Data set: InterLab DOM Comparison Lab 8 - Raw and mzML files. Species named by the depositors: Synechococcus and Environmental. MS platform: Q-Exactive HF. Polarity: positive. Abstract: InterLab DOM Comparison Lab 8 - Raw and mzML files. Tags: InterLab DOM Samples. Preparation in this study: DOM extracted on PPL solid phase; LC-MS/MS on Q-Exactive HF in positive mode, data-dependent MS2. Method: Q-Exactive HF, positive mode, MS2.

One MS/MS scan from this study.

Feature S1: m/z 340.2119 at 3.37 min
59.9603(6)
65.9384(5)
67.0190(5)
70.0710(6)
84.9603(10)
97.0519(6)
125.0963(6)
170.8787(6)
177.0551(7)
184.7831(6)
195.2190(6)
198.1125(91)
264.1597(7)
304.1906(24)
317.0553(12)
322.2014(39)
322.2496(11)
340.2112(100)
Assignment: Ion formula probably C18H30NO5+.
Peak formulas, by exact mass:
125.0963: C8H13O+
177.0551: C10H9O3+
198.1125: C10H16NO3+
264.1597: C15H22NO3+
304.1906: C18H26NO3+
322.2014: C18H28NO4+
340.2112: C18H30NO5+ precursor
